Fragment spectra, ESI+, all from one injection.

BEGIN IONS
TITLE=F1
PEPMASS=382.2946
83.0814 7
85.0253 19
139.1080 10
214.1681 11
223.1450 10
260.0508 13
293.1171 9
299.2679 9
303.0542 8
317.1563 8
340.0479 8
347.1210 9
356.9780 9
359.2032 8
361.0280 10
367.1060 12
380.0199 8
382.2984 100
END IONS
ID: Ion formula probably C22H40NO4+. A better scan would help confirm this. Retention 5.0 min.

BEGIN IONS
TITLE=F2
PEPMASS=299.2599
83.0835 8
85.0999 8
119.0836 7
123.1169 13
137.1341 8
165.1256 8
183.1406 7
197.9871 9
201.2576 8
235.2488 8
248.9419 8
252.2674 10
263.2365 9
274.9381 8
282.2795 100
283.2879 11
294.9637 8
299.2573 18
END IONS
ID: Ion formula probably C18H35O3+. Some main peaks are unassigned, so the spectrum may be mixed. Retention 5.4 min.

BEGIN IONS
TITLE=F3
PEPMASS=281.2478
81.0699 19 C6H9+
83.0849 52 C6H11+ (loss of C12H22O2)
95.0853 27 C7H11+ (loss of C11H22O2)
97.1009 51 C7H13+ (loss of C11H20O2)
109.1008 14 C8H13+ (loss of C10H20O2)
111.1172 30 C8H15+ (loss of C10H18O2)
125.1329 25 C9H17+ (loss of C9H16O2)
147.1151 16
161.1302 17
165.1269 17 C11H17O+ (loss of C7H16O)
175.1499 13
179.1428 21 C12H19O+ (loss of C6H14O)
193.1586 18 C13H21O+ (loss of C5H12O)
207.1777 15
245.2264 44 C18H29+ (loss of 2 H2O)
263.2371 100 C18H31O+ (loss of H2O)
264.2423 19
281.2483 15 precursor
END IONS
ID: C18H33O2+; most likely C18H32O2 as [M+H]+. No structure assigned. Likely class: Fatty Acyls. (p = 0.83). Retention 6.0 min.

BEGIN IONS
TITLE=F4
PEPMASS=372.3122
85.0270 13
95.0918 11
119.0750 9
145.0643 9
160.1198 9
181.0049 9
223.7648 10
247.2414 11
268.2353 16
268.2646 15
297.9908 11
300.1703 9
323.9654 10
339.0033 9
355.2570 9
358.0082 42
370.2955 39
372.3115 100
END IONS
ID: Composition C21H42NO4+; not identified further. A better scan would help confirm this. Retention 5.6 min.

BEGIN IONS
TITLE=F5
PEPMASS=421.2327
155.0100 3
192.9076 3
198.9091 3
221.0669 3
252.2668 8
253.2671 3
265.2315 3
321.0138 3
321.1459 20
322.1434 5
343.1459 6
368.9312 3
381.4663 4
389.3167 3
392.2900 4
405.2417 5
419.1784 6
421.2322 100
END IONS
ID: [M+Na]+ of C18H39O7P; best candidate, uncertain: Tri(butoxyethyl)phosphate, CCCCOCCOP(=O)(OCCOCCCC)OCCOCCCC. Retention 5.9 min.

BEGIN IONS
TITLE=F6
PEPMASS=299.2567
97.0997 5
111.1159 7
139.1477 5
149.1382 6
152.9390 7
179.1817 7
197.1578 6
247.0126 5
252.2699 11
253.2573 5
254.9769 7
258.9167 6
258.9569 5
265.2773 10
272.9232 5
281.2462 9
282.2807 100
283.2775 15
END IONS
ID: Composition C18H35O3+; not identified further. A better scan would help confirm this. Some main peaks are unassigned, so the spectrum may be mixed. Retention 5.5 min.

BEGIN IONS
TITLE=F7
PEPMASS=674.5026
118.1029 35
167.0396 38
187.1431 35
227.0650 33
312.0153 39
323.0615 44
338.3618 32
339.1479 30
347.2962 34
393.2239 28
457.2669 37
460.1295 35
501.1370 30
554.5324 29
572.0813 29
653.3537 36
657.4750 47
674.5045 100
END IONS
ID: Ion formula probably C33H72NO12+. A better scan would help confirm this. Some main peaks are unassigned, so the spectrum may be mixed. Retention 5.2 min.

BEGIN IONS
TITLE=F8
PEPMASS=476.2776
103.0415 8
105.0419 6
115.0191 6
126.9966 6
195.0047 9
239.2341 5
285.2181 5
308.2963 5 C20H38NO+ (loss of CH6NaO6P)
313.2734 10 C19H37O3+ (loss of C2H7NNaO4P)
337.2706 10 C19H38NaO3+ (loss of C2H6NO4P)
343.9614 6
364.9074 7
376.9448 5
415.2242 13 C19H37NaO6P+ (loss of C2H7NO)
433.2340 53 C19H39NaO7P+ (loss of C2H5N)
434.2390 13
449.1904 7
476.2733 100 precursor
END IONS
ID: Likely the lipid LPE 16:0 (C21H44NO7P, [M+Na]+). (p = 0.75). Retention 6.0 min.

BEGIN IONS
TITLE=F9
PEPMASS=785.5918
133.1072 2
147.1151 5
161.1327 4
175.1501 2
184.0710 3
195.1369 4 C12H19O2+
201.1602 3
221.1551 3
229.1987 3
247.1717 3
257.2272 3
275.1980 6
357.2789 100 C24H37O2+
358.2821 36
359.2839 3
375.2906 15 C24H39O3+
376.2909 3
785.5938 4 precursor
END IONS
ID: Composition C48H81O8+; not identified further. A better scan would help confirm this. (p = 0.97). Retention 5.2 min.

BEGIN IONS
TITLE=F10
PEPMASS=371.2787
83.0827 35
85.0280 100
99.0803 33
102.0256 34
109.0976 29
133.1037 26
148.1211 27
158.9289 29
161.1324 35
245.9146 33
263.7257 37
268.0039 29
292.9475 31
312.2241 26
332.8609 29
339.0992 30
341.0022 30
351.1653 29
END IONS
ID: Ion formula probably C21H39O5+. Some main peaks are unassigned, so the spectrum may be mixed. Retention 5.8 min.

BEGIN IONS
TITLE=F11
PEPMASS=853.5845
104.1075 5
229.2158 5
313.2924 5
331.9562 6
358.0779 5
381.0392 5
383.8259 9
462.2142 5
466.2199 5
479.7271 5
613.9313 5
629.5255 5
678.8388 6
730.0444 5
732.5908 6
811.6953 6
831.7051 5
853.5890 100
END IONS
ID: Ion formula probably C42H86NaO15+. Another ion of the same compound would help confirm this. Retention 5.9 min.

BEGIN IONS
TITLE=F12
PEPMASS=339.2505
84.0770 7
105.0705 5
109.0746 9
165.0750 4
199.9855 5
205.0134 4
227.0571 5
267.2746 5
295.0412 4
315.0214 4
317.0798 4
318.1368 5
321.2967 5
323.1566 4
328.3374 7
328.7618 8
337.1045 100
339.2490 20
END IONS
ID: Ion formula probably C18H36NaO4+. A better scan would help confirm this. Some main peaks are unassigned, so the spectrum may be mixed. Retention 5.5 min.

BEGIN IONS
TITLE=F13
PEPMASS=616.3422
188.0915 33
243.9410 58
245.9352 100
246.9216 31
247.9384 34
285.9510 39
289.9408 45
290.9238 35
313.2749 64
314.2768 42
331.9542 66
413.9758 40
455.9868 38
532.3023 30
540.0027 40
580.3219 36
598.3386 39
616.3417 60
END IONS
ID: Ion formula probably C27H55NO12P+. Some main peaks are unassigned, so the spectrum may be mixed. Retention 5.7 min.

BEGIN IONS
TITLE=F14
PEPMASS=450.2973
138.0602 7
157.0402 7
176.9176 8
182.9985 9
216.0708 13
233.1112 7
262.9739 8
278.2793 12
282.2756 12
283.2821 8
291.1248 6
313.2744 100 C19H37O3+ (loss of C3H8NO3P)
339.6575 8
393.2541 12
428.8130 9
436.2840 10 C21H43NO6P+ (loss of CH2)
448.2863 8
450.2974 18 precursor
END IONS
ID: Ion formula probably C22H45NO6P+. A better scan would help confirm this. (p = 0.72). Retention 6.0 min.

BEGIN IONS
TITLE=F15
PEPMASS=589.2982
107.0502 9 C7H7O+
150.1723 13
176.0887 10
180.1018 24 C10H14NO2+
225.1037 10 C14H13N2O+
239.2375 10 C16H31O+
243.0628 10 C9H11N2O6+
299.1399 100 C17H19N2O3+
300.1460 13
301.1563 26 C17H21N2O3+
303.1700 52 C17H23N2O3+
343.1663 22 C19H23N2O4+
344.1707 9
413.3548 10
449.0804 9
464.2163 16 C26H30N3O5+ (loss of C7H11NO)
465.2244 16 C28H33O6+ (loss of C5H8N4)
539.0069 9
END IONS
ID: C33H41N4O6+; most likely C33H40N4O6 as [M+H]+. No structure assigned. Likely class: Tetrapyrroles and derivatives. A better scan would help confirm this. (p = 0.82). Retention 5.9 min.
Candidates for C33H40N4O6 [M+H]+, with the chance of each: C=CC1=C(C)C(Cc2[nH]c(Cc3[nH]c(CC4NC(=O)C(C)=C4C=C)c(C)c3CCC(=O)O)c(CCC(=O)O)c2C)NC1=O, p=0.17; other, p=0.83

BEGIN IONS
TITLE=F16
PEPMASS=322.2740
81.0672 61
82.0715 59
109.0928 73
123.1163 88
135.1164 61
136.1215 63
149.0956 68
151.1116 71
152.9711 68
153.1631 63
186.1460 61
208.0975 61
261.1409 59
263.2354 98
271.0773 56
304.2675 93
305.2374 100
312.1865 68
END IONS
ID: Composition C20H36NO2+; not identified further. Retention 6.0 min.

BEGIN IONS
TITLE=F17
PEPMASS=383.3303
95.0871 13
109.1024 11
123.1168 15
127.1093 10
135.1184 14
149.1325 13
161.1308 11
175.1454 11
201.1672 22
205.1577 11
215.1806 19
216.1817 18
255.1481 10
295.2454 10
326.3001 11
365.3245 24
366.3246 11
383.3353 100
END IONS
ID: Fragments with one fitting formula: 149.1325 C11H17+, 123.1168 C9H15+, 109.1024 C8H13+. Formula: undetermined. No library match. Retention 5.3 min.

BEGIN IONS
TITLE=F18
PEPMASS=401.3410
127.1099 15
128.1156 5
147.1157 4 C11H15+
149.1302 6
159.1165 4
161.1336 9 C12H17+
163.1495 5 C12H19+
175.1500 6
189.1638 5 C14H21+
201.1607 8
203.1752 7
215.1772 5
229.1970 4 C17H25+ (loss of C10H20O2)
365.3261 14
366.3285 6
383.3304 100 C27H43O+ (loss of H2O)
384.3328 25
401.3405 18 precursor
END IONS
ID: Tentatively 24-oxocholesterol (LMST01010133), CC(C)C(=O)CCC(C)C1CCC2C3CC=C4CC(O)CCC4(C)C3CCC12C or a related isomer (C27H44O2, [M+H]+). Likely class: Steroids and steroid derivatives. (p = 0.57). Retention 5.3 min.
Candidates for C27H44O2 [M+H]+, with the chance of each: 24-oxocholesterol (LMST01010133), CC(C)C(=O)CCC(C)C1CCC2C3CC=C4CC(O)CCC4(C)C3CCC12C, p=0.26; other, p=0.74

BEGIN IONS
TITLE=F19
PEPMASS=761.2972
191.1035 8 C7H15N2O4+
241.1336 9 C15H17N2O+
242.1410 8
248.9361 9
259.2491 7 C13H31N4O+
283.1076 7 C16H15N2O3+
287.1170 8 C19H15N2O+
299.1388 100 C17H19N2O3+
300.1446 18
337.6740 8
417.1873 9
433.2010 8
437.7202 8
475.1759 59
476.1690 9
496.2812 9
721.2677 8 C36H41N4O12+ (loss of C3H4)
732.6490 9
END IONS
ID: Ion formula probably C39H45N4O12+. A better scan would help confirm this. (p = 0.71). Retention 5.0 min.
Candidates for C39H44N4O12 [M+H]+, with the chance of each: Bilirubin glucuronide, C=CC1=C(C)C(=Cc2[nH]c(Cc3[nH]c(C=C4NC(=O)C(C)=C4C=C)c(C)c3CCC(=O)O)c(CCC(=O)OC3OC(C(=O)O)C(O)C(O)C3O)c2C)NC1=O, p=0.15; mono(glucosyluronic acid)bilirubin, C=CC1=C(C)C(=Cc2[nH]c(Cc3[nH]c(C=C4NC(=O)C(C)=C4C=C)c(C)c3CCC(=O)OC3OC(C(=O)O)C(O)C(O)C3O)c(CCC(=O)O)c2C)NC1=O, p=0.09; C=CC1=C(C)C(=Cc2[nH]c(Cc3[nH]c(C=C4NC(=O)C(C)=C4C=C)c(C)c3CCC(=O)O)c(CCC(=O)OC3C(O)OC(C(=O)O)C(O)C3O)c2C)NC1=O, p=0.04; other, p=0.72

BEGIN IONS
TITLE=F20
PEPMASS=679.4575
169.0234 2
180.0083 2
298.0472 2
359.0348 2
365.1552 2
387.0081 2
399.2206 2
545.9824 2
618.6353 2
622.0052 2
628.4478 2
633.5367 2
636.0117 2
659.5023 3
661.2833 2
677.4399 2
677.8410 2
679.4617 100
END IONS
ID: Ion formula probably C33H68NaO12+. Another ion of the same compound would help confirm this. Retention 5.1 min.

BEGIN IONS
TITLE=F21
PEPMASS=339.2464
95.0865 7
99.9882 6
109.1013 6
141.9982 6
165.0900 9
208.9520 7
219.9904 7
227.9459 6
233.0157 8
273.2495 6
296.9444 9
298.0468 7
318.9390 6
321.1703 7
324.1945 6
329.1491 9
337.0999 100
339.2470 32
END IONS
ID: Fragments with one fitting formula: 109.1013 C8H13+, 95.0865 C7H11+. Formula: undetermined. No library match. Retention 5.4 min.

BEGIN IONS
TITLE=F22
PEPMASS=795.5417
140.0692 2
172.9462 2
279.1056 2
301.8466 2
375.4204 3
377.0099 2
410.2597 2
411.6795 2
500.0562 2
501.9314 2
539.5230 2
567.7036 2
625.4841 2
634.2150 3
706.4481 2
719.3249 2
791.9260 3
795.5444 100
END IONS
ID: Ion formula probably C39H80NaO14+. Another ion of the same compound would help confirm this. Retention 5.7 min.

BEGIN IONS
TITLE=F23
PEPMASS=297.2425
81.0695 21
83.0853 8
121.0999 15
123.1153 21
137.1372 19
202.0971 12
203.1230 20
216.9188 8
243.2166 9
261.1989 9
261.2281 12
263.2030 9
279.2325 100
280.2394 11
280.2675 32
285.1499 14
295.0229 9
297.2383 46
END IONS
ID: Tentatively the lipid FA 18:2;O (C18H32O3, [M+H]+). Retention 5.1 min.

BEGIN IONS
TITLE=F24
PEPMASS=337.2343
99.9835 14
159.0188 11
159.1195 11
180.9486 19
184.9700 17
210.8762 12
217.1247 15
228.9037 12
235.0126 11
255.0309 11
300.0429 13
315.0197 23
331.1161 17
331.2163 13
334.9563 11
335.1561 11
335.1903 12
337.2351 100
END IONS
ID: Ion formula probably C18H34NaO4+. Another ion of the same compound would help confirm this. Retention 4.9 min.

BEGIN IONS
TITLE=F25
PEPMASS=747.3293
136.9061 8
197.0131 9
211.1471 13 C16H19+
239.0372 10
247.9378 9
288.9165 9
299.1373 100
300.1433 18
311.0827 10
365.8128 7
461.1874 27
500.9791 9
558.1600 8
585.2733 16
597.9436 11
607.9167 16
744.2927 9
745.7853 13
END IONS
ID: Ion formula probably C39H47N4O11+. A better scan would help confirm this. (p = 0.72). Retention 4.9 min.
Candidates for C39H46N4O11 [M+H]+, with the chance of each: C=CC1=C(C)C(=Cc2[nH]c(Cc3[nH]c(C=C4NC(=O)C(C)=C4C=C)c(C)c3CCC(=O)OCC3OC(O)C(O)C(O)C3O)c(CCC(=O)O)c2C)NC1=O, p=0.25; C=CC1=C(C)C(=Cc2[nH]c(Cc3[nH]c(C=C4NC(=O)C(C)=C4C=C)c(C)c3CCC(=O)O)c(CCC(=O)OC3OC(CO)C(O)C(O)C3O)c2C)NC1=O, p=0.05; other, p=0.70

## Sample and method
Source: Homo sapiens
Mass spectrometer: impact
Sample: material: feces; method: C18 reverse phase, ESI positive, Maxis Impact HD; clinical group: healthy; time: day 6; extract: ethanol-water (9:1)
Title: Malawi Legume Study
